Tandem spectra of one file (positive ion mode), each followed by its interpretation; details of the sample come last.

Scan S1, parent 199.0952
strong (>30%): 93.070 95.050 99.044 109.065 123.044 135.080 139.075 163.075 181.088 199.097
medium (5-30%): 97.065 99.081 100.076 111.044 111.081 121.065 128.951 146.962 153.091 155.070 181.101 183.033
C10H15O4+; most likely C10H14O4 as [M+H]+. No structure assigned. Confidence 0.84. RT = 1.0 min.
Peak formulas, by exact mass: 199.097 C10H15O4+ precursor; 163.075 C10H11O2+; 155.070 C8H11O3+; 153.091 C9H13O2+; 139.075 C8H11O2+; 123.044 C7H7O2+; 121.065 C8H9O+; 111.081 C7H11O+; 111.044 C6H7O2+; 109.065 C7H9O+; 99.081 C6H11O+; 99.044 C5H7O2+; 97.065 C6H9O+; 95.050 C6H7O+; 93.070 C7H9+

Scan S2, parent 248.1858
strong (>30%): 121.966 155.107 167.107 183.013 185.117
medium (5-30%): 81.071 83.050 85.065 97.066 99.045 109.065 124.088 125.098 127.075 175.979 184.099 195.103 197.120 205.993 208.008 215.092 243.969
Best ion formula, uncertain: C12H26NO4+. This scan alone may not settle the call. Some main peaks are unassigned, so the spectrum may be mixed. RT = 1.0 min

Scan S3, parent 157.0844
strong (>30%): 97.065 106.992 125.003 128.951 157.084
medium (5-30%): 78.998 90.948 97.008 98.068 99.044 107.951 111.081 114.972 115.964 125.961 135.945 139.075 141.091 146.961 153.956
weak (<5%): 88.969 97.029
By mass alone: 141.091 C8H13O2+, 111.081 C7H11O+, 99.044 C5H7O2+, 97.065 C6H9O+. No confident formula. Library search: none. RT = 1.0 min

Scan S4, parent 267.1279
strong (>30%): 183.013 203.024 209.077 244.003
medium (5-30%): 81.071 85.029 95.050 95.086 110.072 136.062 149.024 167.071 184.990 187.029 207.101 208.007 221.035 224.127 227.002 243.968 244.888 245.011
By mass alone: 95.086 C7H11+, 95.050 C6H7O+, 81.071 C6H9+. No confident formula. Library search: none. RT = 1.0 min

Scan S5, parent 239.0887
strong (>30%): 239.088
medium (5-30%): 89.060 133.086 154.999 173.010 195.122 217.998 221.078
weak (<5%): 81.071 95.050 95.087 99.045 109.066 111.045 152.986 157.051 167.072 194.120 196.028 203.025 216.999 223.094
Best ion formula, uncertain: C10H16NaO5+. RT = 1.0 min

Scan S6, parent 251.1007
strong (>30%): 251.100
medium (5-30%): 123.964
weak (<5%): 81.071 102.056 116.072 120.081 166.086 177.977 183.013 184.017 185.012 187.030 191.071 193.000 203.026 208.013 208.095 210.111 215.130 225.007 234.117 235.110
Best ion formula, uncertain: C10H16N2NaO4+. This scan alone may not settle the call. RT = 1.0 min

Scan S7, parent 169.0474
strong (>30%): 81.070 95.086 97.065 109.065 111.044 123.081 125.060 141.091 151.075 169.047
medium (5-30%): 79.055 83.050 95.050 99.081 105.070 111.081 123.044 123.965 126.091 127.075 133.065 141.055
Best ion formula, uncertain: C6H10NaO4+. This scan alone may not settle the call. Some main peaks are unassigned, so the spectrum may be mixed. RT = 1.0 min

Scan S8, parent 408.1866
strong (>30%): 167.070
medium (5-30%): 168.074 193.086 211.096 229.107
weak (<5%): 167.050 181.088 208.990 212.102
Tentatively COc1cc(CC(O)CO)cc(OC)c1OC1OC(CO)C(O)C(O)C1O or a related isomer (C17H26O10, [M+NH4]+). Confidence 0.53. RT = 1.0 min.
Possible structures for C17H26O10 [M+NH4]+ (probability): COc1cc(CC(O)CO)cc(OC)c1OC1OC(CO)C(O)C(O)C1O: 53%; Todatriol glucoside, COc1cc(CC(O)COC2OC(CO)C(O)C(O)C2O)cc(O)c1OC: 10%; COc1cc(CC(O)COC2OC(CO)C(O)C(O)C2O)cc(OC)c1O: 6%; none of these: 31%
Peak formulas, by exact mass: 229.107 C11H17O5+; 211.096 C11H15O4+; 193.086 C11H13O3+; 167.070 C9H11O3+

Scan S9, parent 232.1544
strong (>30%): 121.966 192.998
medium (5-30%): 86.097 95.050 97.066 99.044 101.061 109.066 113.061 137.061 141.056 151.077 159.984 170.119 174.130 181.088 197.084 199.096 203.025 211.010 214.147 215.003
Ion formula C11H22NO4+; adduct and structure open. This scan alone may not settle the call. Some main peaks are unassigned, so the spectrum may be mixed. RT = 1.0 min

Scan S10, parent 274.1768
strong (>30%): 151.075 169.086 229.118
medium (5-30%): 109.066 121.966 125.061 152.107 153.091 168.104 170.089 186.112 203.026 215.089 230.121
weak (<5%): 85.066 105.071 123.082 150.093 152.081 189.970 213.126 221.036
C12H24N3O4+; most likely C12H23N3O4 as [M+H]+. No structure assigned. This scan alone may not settle the call. Confidence 0.84. RT = 1.0 min.
Peak formulas, by exact mass: 229.118 C10H17N2O4+; 186.112 C9H16NO3+; 169.086 C9H13O3+; 153.091 C9H13O2+; 152.107 C9H14NO+; 151.075 C9H11O2+

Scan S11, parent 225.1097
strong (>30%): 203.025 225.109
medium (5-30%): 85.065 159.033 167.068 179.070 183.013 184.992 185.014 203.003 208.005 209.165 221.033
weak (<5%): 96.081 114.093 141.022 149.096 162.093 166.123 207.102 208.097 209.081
Best ion formula, uncertain: C10H18NaO4+. RT = 1.0 min

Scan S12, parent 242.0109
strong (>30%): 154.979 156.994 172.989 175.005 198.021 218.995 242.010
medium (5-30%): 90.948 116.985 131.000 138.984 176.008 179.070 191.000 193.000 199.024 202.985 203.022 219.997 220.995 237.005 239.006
Likely iron adduct ion: FeC8H12NO4+. Confidence 0.91. RT = 1.0 min

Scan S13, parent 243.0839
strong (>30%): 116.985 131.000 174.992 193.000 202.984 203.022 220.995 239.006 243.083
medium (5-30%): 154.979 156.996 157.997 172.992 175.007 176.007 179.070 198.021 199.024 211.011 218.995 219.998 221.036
Ion formula C9H16NaO6+; adduct and structure open. Another ion of the same compound would help confirm this. Some main peaks are unassigned, so the spectrum may be mixed. RT = 1.0 min

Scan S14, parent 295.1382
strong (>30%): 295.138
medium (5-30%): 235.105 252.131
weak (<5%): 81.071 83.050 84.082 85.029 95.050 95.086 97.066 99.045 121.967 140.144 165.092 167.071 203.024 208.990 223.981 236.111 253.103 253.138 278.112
Best ion formula, uncertain: C12H23O8+. Another ion of the same compound would help confirm this. RT = 1.0 min

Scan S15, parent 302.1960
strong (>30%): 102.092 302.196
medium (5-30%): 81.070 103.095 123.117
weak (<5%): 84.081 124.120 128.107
Tentatively CC1(C)CC(OC(=O)CCC(=O)O)CC(C)(C)N1CCO (C15H27NO5, [M+H]+). Confidence 0.66. RT = 1.0 min.
Possible structures for C15H27NO5 [M+H]+ (probability): CC1(C)CC(OC(=O)CCC(=O)O)CC(C)(C)N1CCO: 66%; CC1(C)CC(O)CC(C)(C)N1CCOC(=O)CCC(=O)O: 5%; CCON1C(C)(C)CC(OC(=O)CCC(=O)O)CC1(C)C: 4%; CC(O)N1C(C)(C)CC(OC(=O)CCC(=O)O)CC1(C)C: 3%; none of these: 22%
Peak formulas, by exact mass: 302.196 C15H28NO5+ precursor; 128.107 C7H14NO+; 123.117 C9H15+; 102.092 C5H12NO+; 81.070 C6H9+

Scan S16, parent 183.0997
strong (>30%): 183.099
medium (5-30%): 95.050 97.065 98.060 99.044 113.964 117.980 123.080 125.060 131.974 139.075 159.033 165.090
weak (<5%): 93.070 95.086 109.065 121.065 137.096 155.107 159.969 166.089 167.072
Ion formula C6H11N6O+; adduct and structure open. Possibly formed in the source. RT = 1.0 min

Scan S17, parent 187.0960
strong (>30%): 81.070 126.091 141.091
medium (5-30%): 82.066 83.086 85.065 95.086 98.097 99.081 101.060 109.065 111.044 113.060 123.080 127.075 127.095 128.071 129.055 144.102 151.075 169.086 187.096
C9H15O4+; most likely C9H14O4 as [M+H]+. No structure assigned. Confidence 0.75. RT = 1.0 min.
Peak formulas, by exact mass: 187.096 C9H15O4+ precursor; 169.086 C9H13O3+; 151.075 C9H11O2+; 141.091 C8H13O2+; 129.055 C6H9O3+; 127.075 C7H11O2+; 113.060 C6H9O2+; 111.044 C6H7O2+; 109.065 C7H9O+; 101.060 C5H9O2+; 99.081 C6H11O+; 95.086 C7H11+; 85.065 C5H9O+; 83.086 C6H11+; 81.070 C6H9+

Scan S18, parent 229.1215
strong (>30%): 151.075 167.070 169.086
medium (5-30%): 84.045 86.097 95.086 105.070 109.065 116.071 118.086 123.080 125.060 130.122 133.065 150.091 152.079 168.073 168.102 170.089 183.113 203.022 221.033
Precursor loses C6H6 to 151.075. By mass alone: 125.060 C7H9O2+, 109.065 C7H9O+, 105.070 C8H9+, 95.086 C7H11+, 86.097 C5H12N+. No confident formula. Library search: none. RT = 1.0 min

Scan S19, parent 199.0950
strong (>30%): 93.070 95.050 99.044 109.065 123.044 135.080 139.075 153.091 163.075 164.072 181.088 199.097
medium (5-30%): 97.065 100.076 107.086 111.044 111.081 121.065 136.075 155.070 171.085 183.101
C10H15O4+; most likely C10H14O4 as [M+H]+. No structure assigned. Confidence 0.83. RT = 1.1 min.
Peak formulas, by exact mass: 199.097 C10H15O4+ precursor; 163.075 C10H11O2+; 155.070 C8H11O3+; 153.091 C9H13O2+; 139.075 C8H11O2+; 123.044 C7H7O2+; 121.065 C8H9O+; 111.081 C7H11O+; 111.044 C6H7O2+; 109.065 C7H9O+; 107.086 C8H11+; 99.044 C5H7O2+; 97.065 C6H9O+; 95.050 C6H7O+; 93.070 C7H9+

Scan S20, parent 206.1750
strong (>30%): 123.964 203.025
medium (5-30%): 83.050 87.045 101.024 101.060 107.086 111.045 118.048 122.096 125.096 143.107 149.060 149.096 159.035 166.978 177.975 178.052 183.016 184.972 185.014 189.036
C10H24NO3+; most likely C10H20O3 as [M+NH4]+. No structure assigned. Some main peaks are unassigned, so the spectrum may be mixed. RT = 1.1 min

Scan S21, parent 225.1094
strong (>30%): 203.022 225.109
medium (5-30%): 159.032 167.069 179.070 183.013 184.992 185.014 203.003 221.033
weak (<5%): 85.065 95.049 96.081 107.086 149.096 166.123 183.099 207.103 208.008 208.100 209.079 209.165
C10H18NaO4+; most likely C10H18O4 as [M+Na]+. No structure assigned. RT = 1.1 min

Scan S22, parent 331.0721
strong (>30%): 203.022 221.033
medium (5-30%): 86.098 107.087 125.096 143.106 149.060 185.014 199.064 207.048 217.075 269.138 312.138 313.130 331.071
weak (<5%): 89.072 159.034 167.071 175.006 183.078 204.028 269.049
Precursor loses C6H10O4 to 185.014. No confident formula. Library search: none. RT = 1.1 min

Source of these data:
Instrument: Orbitrap (Q-Exactive)
Study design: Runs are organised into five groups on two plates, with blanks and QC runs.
Run type: blank
